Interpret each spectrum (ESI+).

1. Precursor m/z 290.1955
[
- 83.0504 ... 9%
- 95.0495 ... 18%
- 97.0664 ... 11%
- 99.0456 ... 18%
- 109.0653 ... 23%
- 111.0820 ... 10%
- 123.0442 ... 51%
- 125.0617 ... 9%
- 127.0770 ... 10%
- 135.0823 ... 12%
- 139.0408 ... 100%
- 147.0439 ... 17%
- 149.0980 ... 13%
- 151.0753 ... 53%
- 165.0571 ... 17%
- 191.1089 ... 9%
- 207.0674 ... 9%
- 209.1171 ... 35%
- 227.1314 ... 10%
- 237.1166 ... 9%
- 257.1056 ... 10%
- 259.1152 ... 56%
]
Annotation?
Tentative composition C14H28NO5+. tR 82 s.

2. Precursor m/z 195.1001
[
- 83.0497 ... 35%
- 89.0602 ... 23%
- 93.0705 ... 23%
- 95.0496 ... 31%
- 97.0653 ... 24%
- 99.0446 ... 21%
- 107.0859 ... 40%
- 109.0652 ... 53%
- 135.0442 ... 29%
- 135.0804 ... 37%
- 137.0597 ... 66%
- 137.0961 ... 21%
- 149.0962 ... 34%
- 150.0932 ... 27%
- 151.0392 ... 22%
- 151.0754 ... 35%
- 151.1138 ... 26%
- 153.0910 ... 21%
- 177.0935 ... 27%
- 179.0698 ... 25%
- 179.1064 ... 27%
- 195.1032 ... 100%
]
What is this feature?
Small ions: 109.0652 C7H9O+, 107.0859 C8H11+, 99.0446 C5H7O2+, 97.0653 C6H9O+, 95.0496 C6H7O+, 89.0602 C4H9O2+, 83.0497 C5H7O+. Commonly read as 89.0602 (polyethylene glycol unit), though other structures fit. No confident formula. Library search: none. tR 83 s.

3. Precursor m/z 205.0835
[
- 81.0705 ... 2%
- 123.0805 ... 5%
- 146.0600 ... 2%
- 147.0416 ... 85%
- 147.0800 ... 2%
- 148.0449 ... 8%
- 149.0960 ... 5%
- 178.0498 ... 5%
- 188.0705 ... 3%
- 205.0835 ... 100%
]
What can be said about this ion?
Tentative composition C10H14NaO3+. Estimated probability 0.87. tR 83 s.

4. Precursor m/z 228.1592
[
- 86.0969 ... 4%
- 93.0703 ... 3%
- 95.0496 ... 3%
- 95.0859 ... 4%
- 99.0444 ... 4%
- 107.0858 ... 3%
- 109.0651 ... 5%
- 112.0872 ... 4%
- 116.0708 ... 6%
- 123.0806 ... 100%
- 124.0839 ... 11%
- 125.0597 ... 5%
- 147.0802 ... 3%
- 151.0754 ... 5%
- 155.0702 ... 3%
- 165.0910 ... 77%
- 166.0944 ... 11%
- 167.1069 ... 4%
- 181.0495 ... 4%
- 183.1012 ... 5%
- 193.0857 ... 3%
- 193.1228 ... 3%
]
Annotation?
Peaks explained: 183.1012 C10H15O3+, 165.0910 C10H13O2+, 151.0754 C9H11O2+, 125.0597 C7H9O2+, 109.0651 C7H9O+, 95.0859 C7H11+. C12H22NO3+; most likely C12H18O3 as [M+NH4]+. No structure assigned. Estimated probability 0.79. tR 83 s.
Candidates for C12H18O3 [M+NH4]+, with the chance of each: 10% Jasmonic acid, CCC=CCC1C(=O)CCC1CC(=O)O; 90% none of these

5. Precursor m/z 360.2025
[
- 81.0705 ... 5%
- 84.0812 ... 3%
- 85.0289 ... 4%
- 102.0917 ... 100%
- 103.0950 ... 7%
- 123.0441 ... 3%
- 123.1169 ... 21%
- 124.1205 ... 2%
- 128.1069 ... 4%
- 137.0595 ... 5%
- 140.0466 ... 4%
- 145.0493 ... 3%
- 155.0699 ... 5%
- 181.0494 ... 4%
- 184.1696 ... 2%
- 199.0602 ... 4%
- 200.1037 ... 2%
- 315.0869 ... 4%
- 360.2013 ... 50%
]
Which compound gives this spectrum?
C17H30NO7+; most likely C17H29NO7 as [M+H]+. No structure assigned. A better scan would help confirm this. Estimated probability 0.82. tR 85 s.
Candidates for C17H29NO7 [M+H]+, with the chance of each: 11% CC1(C)CC(OC(=O)CC(CC(=O)O)C(=O)O)CC(C)(C)N1CCO (in silico); 89% none of these

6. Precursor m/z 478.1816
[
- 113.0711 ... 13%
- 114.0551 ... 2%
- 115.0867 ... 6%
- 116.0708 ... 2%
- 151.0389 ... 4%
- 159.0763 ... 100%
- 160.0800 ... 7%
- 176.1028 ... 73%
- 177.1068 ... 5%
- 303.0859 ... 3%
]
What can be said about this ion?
Small ions: 159.0763 C6H11N2O3+, 115.0867 C5H11N2O+, 113.0711 C5H9N2O+. No confident formula. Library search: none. tR 86 s.

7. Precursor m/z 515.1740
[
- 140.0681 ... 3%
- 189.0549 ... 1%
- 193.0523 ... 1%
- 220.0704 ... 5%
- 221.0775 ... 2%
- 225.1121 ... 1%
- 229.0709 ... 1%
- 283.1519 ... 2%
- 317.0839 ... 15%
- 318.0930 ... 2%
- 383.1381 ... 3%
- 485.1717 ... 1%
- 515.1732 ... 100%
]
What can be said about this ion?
Tentative composition C21H32NaO13+. A better scan would help confirm this. Estimated probability 0.82. tR 87 s.
Candidates for C21H32O13 [M+Na]+, with the chance of each: 20% COc1cc(COC2OC(COC3OCC(O)(CO)C3O)C(O)C(O)C2O)cc(OC)c1OC; 80% none of these

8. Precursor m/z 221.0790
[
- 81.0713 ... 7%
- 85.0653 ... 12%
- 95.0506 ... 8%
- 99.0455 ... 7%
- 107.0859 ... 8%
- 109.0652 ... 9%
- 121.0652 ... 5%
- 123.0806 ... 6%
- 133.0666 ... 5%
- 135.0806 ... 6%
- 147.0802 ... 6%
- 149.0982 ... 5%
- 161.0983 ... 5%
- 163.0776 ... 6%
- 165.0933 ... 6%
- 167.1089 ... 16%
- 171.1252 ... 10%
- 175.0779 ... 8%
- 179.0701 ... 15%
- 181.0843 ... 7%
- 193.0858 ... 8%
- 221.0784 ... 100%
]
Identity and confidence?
Main product ions: 179.0701 C10H11O3+, 109.0652 C7H9O+, 85.0653 C5H9O+. C10H14NaO4+; most likely C10H14O4 as [M+Na]+. No structure assigned. tR 87 s.

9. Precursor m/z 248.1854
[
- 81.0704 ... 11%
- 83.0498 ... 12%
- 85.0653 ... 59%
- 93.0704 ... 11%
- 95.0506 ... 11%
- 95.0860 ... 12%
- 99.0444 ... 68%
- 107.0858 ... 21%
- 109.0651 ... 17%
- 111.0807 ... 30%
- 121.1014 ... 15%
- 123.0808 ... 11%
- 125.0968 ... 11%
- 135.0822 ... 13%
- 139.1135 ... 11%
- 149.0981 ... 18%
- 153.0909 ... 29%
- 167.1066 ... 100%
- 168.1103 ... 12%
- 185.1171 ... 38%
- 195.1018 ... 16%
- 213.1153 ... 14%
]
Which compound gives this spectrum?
Main product ions: 167.1066 C10H15O2+, 99.0444 C5H7O2+. C12H26NO4+; most likely C12H22O4 as [M+NH4]+. No structure assigned. Estimated probability 0.83. tR 90 s.

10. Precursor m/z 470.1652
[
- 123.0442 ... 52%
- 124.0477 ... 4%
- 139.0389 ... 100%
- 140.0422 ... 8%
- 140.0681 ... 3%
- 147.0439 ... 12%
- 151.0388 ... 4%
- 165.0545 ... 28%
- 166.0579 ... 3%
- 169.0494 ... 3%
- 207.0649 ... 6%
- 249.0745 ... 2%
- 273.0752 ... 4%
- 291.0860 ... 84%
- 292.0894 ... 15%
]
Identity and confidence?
Fragments: 291.0860 C15H15O6+, 139.0389 C7H7O3+. Tentatively Catechin 7-O-glucopyranoside, OCC1OC(Oc2cc(O)c3c(c2)OC(c2ccc(O)c(O)c2)C(O)C3)C(O)C(O)C1O or a related isomer (C21H24O11, [M+NH4]+). Estimated probability 0.53. tR 91 s.
Candidates for C21H24O11 [M+NH4]+, with the chance of each: 38% Catechin 7-O-glucopyranoside, OCC1OC(Oc2cc(O)c3c(c2)OC(c2ccc(O)c(O)c2)C(O)C3)C(O)C(O)C1O; 11% Catechin 3-O-glucose, OCC1OC(OC2Cc3c(O)cc(O)cc3OC2c2ccc(O)c(O)c2)C(O)C(O)C1O; 10% Catechin-5-O-glucoside, OCC1OC(Oc2cc(O)cc3c2CC(O)C(c2ccc(O)c(O)c2)O3)C(O)C(O)C1O; 4% Catechin 3'-glucoside, OCC1OC(Oc2cc(C3Oc4cc(O)cc(O)c4CC3O)ccc2O)C(O)C(O)C1O; 4% Catechin 4'-O-glucopyranoside, OCC1OC(Oc2ccc(C3Oc4cc(O)cc(O)c4CC3O)cc2O)C(O)C(O)C1O; 33% none of these

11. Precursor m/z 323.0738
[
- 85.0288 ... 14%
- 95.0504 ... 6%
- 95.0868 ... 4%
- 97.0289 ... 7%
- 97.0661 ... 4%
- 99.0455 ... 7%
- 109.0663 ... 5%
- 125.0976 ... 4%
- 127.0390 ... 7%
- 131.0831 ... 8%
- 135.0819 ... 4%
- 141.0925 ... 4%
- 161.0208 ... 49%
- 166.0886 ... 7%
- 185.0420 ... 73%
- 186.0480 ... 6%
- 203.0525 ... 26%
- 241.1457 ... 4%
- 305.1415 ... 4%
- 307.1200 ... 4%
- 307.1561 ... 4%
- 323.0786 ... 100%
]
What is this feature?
Mass differences fit C6H10O5 to 161.0208. Small ions: 97.0289 C5H5O2+, 85.0288 C4H5O2+. No confident formula. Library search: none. tR 91 s.

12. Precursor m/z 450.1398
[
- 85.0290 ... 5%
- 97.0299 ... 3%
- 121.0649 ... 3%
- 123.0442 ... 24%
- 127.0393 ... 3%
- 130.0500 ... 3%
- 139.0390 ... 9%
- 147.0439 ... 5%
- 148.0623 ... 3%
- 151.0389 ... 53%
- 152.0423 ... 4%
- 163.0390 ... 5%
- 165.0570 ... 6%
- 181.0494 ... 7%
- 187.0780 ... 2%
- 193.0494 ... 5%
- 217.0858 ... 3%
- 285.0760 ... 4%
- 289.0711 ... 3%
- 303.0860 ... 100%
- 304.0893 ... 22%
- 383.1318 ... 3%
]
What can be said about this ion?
Peaks explained: 303.0860 C16H15O6+, 151.0389 C8H7O3+. Tentative composition C21H24NO10+. Estimated probability 0.52. tR 91 s.

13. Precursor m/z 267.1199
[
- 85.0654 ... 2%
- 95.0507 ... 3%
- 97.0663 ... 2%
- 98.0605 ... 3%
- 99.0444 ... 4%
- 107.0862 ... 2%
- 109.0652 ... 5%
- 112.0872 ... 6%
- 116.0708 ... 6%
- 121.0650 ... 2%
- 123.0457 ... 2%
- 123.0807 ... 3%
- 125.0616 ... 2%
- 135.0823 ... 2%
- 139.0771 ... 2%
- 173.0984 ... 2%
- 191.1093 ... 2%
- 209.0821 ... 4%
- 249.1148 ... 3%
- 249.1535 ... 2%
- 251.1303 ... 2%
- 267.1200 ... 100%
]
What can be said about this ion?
Tentative composition C12H20NaO5+. A better scan would help confirm this. tR 91 s.

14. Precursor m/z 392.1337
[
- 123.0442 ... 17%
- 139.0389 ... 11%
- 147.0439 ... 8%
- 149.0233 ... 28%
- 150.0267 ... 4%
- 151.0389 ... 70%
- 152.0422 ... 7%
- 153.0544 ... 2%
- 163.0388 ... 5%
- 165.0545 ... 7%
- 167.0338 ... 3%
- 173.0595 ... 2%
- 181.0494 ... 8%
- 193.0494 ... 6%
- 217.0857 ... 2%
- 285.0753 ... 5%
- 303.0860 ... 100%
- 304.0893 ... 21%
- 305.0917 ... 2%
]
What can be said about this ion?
Fragments: 303.0860 C16H15O6+, 151.0389 C8H7O3+, 149.0233 C8H5O3+. C19H22NO8+; most likely C19H18O8 as [M+NH4]+. No structure assigned. Estimated probability 0.89. tR 93 s.

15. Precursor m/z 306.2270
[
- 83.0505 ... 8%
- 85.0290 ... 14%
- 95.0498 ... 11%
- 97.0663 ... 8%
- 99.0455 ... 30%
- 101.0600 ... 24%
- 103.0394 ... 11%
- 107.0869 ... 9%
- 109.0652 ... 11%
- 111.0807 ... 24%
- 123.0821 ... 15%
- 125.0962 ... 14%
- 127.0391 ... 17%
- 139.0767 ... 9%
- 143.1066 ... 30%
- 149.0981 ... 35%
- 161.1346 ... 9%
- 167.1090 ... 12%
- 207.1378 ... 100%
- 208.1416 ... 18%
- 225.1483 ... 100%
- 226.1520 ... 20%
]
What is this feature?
Tentative composition C15H32NO5+. This spectrum alone may not be enough to confirm it. Estimated probability 0.54. tR 93 s.

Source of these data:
Listed for the study as a whole: Homo sapiens, environmental samples
MS platform: Orbitrap (Q-Exactive)
Preparation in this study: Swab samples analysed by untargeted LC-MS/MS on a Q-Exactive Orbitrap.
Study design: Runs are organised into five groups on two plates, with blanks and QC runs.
Material: swab
